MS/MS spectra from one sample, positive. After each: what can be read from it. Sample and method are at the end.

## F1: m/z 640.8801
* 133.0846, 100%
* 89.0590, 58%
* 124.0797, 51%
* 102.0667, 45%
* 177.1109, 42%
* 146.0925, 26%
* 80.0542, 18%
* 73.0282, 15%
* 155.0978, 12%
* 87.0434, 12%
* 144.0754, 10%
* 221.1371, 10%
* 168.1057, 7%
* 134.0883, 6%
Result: By mass alone: 89.0590 C4H9O2+, 87.0434 C4H7O2+, 73.0282 C3H5O2+. Possible markers: 89.0590 (polyethylene glycol unit). Observed at 293 s.

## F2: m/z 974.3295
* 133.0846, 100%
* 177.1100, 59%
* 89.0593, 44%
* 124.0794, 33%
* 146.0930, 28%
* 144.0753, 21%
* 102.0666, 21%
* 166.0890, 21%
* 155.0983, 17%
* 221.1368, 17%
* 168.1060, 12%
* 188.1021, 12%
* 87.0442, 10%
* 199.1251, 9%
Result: By mass alone: 89.0593 C4H9O2+, 87.0442 C4H7O2+. Possible markers: 89.0593 (polyethylene glycol unit). Observed at 294 s.

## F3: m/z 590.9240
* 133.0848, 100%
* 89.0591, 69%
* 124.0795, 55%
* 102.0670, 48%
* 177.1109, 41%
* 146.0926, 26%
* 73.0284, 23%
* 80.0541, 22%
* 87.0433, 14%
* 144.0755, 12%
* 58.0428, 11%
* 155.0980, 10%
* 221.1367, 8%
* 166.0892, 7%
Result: By mass alone: 89.0591 C4H9O2+, 87.0433 C4H7O2+, 73.0284 C3H5O2+. Possible markers: 89.0591 (polyethylene glycol unit). Observed at 295 s.

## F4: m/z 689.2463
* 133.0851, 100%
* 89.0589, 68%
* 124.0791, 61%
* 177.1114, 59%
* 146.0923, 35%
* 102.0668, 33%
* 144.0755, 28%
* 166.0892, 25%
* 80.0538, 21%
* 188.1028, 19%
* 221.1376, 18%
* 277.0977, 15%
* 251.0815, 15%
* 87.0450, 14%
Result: By mass alone: 89.0589 C4H9O2+. Possible markers: 89.0589 (polyethylene glycol unit). Observed at 298 s.

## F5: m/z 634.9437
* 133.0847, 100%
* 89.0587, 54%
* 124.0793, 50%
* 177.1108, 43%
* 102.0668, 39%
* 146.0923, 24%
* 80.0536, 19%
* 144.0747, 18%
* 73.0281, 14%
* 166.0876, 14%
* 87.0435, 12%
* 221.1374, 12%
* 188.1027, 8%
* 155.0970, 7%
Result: By mass alone: 89.0587 C4H9O2+, 87.0435 C4H7O2+, 73.0281 C3H5O2+. Possible markers: 89.0587 (polyethylene glycol unit). Observed at 298 s.

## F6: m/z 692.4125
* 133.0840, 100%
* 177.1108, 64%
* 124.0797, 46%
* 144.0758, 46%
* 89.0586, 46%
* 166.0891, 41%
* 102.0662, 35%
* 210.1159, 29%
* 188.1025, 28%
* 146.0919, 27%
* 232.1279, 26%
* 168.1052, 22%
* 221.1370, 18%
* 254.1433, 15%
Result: By mass alone: 89.0586 C4H9O2+. Possible markers: 89.0586 (polyethylene glycol unit). Observed at 299 s.

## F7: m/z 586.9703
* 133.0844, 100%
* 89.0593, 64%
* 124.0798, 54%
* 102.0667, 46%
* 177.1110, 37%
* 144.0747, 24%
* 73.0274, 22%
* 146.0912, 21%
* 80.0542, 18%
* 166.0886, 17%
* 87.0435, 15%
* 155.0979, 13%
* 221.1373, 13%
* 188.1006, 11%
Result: By mass alone: 89.0593 C4H9O2+, 87.0435 C4H7O2+, 73.0274 C3H5O2+. Possible markers: 89.0593 (polyethylene glycol unit). Observed at 299 s.

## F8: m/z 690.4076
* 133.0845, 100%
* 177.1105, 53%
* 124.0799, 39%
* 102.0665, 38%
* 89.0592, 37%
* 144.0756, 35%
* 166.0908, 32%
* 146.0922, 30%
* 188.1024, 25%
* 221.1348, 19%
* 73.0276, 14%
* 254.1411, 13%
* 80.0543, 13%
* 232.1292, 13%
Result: By mass alone: 89.0592 C4H9O2+, 73.0276 C3H5O2+. Possible markers: 89.0592 (polyethylene glycol unit). Observed at 299 s.

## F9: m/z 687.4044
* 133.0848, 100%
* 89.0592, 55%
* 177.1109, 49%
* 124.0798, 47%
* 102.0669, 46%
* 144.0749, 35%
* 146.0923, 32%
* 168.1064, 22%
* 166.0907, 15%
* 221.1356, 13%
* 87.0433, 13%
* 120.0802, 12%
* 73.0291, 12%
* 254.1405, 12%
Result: By mass alone: 120.0802 C8H10N+, 89.0592 C4H9O2+, 87.0433 C4H7O2+. Possible markers: 89.0592 (polyethylene glycol unit). Observed at 300 s.

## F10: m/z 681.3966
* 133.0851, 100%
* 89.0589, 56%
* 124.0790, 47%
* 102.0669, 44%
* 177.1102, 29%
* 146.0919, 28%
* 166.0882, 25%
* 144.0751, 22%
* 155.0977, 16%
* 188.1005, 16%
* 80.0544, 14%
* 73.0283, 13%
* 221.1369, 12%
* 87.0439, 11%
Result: By mass alone: 89.0589 C4H9O2+, 87.0439 C4H7O2+, 73.0283 C3H5O2+. Possible markers: 89.0589 (polyethylene glycol unit). Observed at 300 s.

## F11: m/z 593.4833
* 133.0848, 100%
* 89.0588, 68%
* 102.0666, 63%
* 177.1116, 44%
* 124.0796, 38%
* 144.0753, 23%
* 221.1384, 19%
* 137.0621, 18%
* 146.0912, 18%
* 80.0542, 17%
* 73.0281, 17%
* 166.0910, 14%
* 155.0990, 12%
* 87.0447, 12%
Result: By mass alone: 89.0588 C4H9O2+, 73.0281 C3H5O2+. Possible markers: 89.0588 (polyethylene glycol unit). Observed at 301 s.

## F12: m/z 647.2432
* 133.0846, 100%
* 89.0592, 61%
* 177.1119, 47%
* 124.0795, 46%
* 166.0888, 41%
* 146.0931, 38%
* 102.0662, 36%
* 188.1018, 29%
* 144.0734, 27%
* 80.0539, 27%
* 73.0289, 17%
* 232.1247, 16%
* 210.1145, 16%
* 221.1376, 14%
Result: By mass alone: 89.0592 C4H9O2+. Possible markers: 89.0592 (polyethylene glycol unit). Observed at 301 s.

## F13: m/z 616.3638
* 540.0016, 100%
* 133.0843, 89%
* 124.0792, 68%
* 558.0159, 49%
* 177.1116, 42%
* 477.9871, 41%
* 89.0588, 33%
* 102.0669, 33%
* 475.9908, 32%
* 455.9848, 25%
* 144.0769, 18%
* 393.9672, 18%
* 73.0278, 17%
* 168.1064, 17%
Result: By mass alone: 89.0588 C4H9O2+, 73.0278 C3H5O2+. Possible markers: 89.0588 (polyethylene glycol unit). Observed at 302 s.

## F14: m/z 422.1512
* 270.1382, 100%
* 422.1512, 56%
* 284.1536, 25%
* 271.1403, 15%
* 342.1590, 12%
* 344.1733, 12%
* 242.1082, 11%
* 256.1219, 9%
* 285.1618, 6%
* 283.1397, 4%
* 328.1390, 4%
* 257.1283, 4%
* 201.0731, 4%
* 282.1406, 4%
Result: [M+H]+ of C20H24FN3O4S; a weak lead is CC(C)c1nc(N(C)S(C)(=O)=O)nc(-c2ccc(F)cc2)c1C=CC1OCCO1 or something close to it. Confidence 0.52. Observed at 347 s.
Assigned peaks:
- 256.1219 C15H15FN3+ (C5H10O4S lost)
- 270.1382 C16H17FN3+ (C4H8O4S lost)
- 284.1536 C17H19FN3+ (C3H6O4S lost)
- 342.1590 C19H21FN3O2+ (CH4O2S lost)
- 344.1733 C19H23FN3O2+ (CH2O2S lost)
- 422.1512 C20H25FN3O4S+ (precursor)

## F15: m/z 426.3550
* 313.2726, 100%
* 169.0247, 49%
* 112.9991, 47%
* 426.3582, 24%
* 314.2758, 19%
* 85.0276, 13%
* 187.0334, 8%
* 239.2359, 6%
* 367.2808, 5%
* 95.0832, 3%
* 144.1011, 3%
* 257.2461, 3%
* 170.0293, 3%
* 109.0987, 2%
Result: Ion formula C25H48NO4+; adduct and structure open. This scan alone may not settle the call. Observed at 398 s.

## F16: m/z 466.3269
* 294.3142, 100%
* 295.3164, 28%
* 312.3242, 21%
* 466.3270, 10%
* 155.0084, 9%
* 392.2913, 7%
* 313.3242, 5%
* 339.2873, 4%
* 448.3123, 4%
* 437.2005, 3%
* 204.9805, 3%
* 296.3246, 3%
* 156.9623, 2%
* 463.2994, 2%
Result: A weak lead: LPE O-18:1, C23H48NO6P, [M+H]+. Another ion of the same compound would help confirm this. Confidence 0.50. Observed at 405 s.
Assigned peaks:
- 155.0084 C3H8O5P+
- 294.3142 C20H40N+ (C3H9O6P lost)
- 312.3242 C20H42NO+ (C3H7O5P lost)
- 392.2913 C20H43NO4P+ (C3H6O2 lost)
- 466.3270 C23H49NO6P+ (precursor)

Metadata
Organism: Homo sapiens
Instrument: impact
Material: intestinal biopsy
Clinical group: inflammatory bowel disease
MassIVE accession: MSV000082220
